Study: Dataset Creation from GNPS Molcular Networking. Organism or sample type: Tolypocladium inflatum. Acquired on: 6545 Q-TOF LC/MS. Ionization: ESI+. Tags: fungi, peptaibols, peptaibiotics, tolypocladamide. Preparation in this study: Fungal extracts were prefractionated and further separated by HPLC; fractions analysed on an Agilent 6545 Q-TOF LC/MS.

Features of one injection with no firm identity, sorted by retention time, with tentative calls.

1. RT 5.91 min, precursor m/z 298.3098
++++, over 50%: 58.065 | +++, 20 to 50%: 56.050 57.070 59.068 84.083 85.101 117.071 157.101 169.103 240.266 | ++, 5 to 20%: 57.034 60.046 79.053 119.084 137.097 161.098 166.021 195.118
Likely formula C19H39NO ([M+H]+, ion C19H40NO+).

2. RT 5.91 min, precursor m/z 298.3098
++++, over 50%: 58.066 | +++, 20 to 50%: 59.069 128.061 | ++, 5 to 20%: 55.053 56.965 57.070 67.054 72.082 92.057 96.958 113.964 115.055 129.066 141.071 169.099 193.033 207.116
Likely formula C19H39NO ([M+H]+, ion C19H40NO+).

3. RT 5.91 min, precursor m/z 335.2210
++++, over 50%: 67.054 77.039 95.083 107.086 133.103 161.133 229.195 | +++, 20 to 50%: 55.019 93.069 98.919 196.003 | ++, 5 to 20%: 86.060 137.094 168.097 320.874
The ion is C20H31O4+.

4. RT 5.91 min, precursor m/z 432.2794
++++, over 50%: 89.060 [C4H9O2+] 133.085 [C6H13O3+] | +++, 20 to 50%: 87.043 177.113 189.066 221.138 [C10H21O5+] 387.815 | ++, 5 to 20%: 287.164 353.107 397.154 405.210 | +, up to 5%: 394.202
Ion formula probably C18H42NO10+. This spectrum alone may not be enough to confirm it. Confidence 0.61.
Structure candidates for C18H38O10 [M+NH4]+, most likely first: Nonaethylene glycol, OCCOCCOCCOCCOCCOCCOCCOCCOCCO 41% | not listed 59%

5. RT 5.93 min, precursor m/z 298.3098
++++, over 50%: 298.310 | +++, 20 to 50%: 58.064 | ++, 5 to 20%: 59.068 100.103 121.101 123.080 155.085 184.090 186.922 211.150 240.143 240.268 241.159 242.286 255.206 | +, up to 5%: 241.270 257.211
Ion formula probably C19H40NO+.

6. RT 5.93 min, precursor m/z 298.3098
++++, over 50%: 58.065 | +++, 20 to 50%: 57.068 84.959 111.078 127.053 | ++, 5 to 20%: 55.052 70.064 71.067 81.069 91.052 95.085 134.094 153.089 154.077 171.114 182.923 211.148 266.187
Likely formula C19H39NO ([M+H]+, ion C19H40NO+). Some main peaks are unassigned, so the spectrum may be mixed.

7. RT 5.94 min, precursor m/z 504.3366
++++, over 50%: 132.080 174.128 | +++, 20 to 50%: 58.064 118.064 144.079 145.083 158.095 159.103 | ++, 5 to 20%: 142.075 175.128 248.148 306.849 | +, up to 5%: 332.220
Low-mass fragments fit 174.128 C12H16N+, 118.064 C8H8N+, 58.064 C3H8N+.

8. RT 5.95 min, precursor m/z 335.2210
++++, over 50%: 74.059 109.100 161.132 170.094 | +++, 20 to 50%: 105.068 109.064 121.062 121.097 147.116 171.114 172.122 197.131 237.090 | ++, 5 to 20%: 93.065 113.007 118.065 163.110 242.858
Ion formula probably C20H31O4+.

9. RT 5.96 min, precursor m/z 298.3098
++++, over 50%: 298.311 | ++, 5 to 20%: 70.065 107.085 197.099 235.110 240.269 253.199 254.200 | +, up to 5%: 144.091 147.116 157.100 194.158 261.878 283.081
Likely formula C19H39NO ([M+H]+, ion C19H40NO+).

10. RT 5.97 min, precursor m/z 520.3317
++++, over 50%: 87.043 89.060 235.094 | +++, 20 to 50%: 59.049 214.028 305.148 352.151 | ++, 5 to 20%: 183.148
The ion is C22H50NO12+. This scan alone may not settle the call.

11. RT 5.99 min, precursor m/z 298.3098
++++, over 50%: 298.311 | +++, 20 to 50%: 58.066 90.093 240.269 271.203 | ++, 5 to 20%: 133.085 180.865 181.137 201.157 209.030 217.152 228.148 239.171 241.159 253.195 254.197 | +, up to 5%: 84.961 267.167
Likely formula C19H39NO ([M+H]+, ion C19H40NO+).

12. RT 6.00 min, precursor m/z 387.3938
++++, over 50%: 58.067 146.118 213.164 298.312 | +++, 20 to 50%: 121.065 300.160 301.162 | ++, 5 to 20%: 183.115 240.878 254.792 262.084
Low-mass fragments fit 146.118 C7H16NO2+, 121.065 C8H9O+.

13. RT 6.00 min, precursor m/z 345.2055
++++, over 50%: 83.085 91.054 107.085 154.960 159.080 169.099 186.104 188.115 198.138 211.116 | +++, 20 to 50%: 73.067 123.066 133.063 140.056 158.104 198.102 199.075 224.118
The ion is C21H29O4+. Some main peaks are unassigned, so the spectrum may be mixed.

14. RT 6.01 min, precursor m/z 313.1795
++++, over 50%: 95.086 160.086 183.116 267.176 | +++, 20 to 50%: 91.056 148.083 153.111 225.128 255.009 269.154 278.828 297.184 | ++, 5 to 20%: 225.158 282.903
Ion formula probably C20H25O3+.

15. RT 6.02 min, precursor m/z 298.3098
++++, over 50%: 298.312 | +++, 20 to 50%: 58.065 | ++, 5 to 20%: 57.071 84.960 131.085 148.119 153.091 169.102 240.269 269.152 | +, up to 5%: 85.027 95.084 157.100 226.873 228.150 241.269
Likely formula C19H39NO ([M+H]+, ion C19H40NO+).

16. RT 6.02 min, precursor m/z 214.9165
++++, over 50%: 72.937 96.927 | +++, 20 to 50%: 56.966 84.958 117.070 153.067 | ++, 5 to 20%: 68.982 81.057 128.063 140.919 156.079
Likely inorganic or metal-containing ion. Confidence 0.80.

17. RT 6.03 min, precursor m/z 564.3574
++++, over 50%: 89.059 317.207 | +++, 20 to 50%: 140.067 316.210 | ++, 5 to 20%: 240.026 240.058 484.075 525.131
Ion formula probably C24H54NO13+. This scan alone may not settle the call.

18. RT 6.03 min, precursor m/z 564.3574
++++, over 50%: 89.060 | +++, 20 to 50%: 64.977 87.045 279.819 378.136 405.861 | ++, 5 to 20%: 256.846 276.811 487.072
Likely dodecaethylene glycol, OCCOCCOCCOCCOCCOCCOCCOCCOCCOCCOCCOCCO (C24H50O13, [M+NH4]+).

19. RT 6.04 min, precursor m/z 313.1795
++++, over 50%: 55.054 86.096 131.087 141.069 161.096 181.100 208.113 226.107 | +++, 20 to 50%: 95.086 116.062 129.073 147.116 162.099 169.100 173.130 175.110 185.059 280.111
Low-mass fragments fit 147.116 C11H15+, 141.069 C11H9+, 95.086 C7H11+, 86.096 C5H12N+, 55.054 C4H7+. Commonly read as 86.096 (leucine or isoleucine immonium), though other structures fit.

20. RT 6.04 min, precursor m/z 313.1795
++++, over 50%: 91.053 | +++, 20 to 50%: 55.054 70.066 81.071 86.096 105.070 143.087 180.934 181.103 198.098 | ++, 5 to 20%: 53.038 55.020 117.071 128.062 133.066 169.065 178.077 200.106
Low-mass fragments fit 117.071 C9H9+, 105.070 C8H9+, 91.053 C7H7+, 86.096 C5H12N+, 81.071 C6H9+, 55.054 C4H7+, 53.038 C4H5+. Commonly read as 91.053 (benzyl or tropylium), 86.096 (leucine or isoleucine immonium), though other structures fit.

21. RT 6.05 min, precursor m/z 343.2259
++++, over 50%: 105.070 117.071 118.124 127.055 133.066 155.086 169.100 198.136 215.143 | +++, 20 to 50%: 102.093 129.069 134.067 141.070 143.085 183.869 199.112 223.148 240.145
Ion formula probably C22H31O3+.

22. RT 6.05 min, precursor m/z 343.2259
++++, over 50%: 128.062 [C10H8+•] 141.071 [C11H9+] | +++, 20 to 50%: 91.055 [C7H7+] 118.074 129.068 130.077 [C10H10+•] 131.049 [C9H7O+] 143.085 [C11H11+] 147.024 147.080 [C10H11O+] 169.063 171.084 | ++, 5 to 20%: 59.048 [C3H7O+] 81.070 [C6H9+] 105.072 135.042 169.100 [C13H13+] 198.092
Ion formula probably C22H31O3+. Confidence 0.90.

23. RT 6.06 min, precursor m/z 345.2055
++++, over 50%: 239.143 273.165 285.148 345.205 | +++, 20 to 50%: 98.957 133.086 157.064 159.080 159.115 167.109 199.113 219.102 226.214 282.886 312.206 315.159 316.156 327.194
The ion is C21H29O4+.

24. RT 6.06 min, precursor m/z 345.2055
++++, over 50%: 187.074 [C12H11O2+] | +++, 20 to 50%: 69.070 [C5H9+] 133.067 144.089 159.080 [C11H11O+] 171.080 [C12H11O+] 188.077 199.113 199.147 [C15H19+] 211.113 [C15H15O+] | ++, 5 to 20%: 131.050 144.057 [C10H8O+•] 145.065 [C10H9O+] 196.124 [C15H16+•] 209.132 [C16H17+] 228.823 239.102 243.141
Ion formula probably C21H29O4+. Confidence 0.88.

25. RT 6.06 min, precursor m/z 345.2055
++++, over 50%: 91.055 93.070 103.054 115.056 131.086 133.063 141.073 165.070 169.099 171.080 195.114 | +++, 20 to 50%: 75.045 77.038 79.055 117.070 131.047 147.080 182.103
The ion is C21H29O4+.
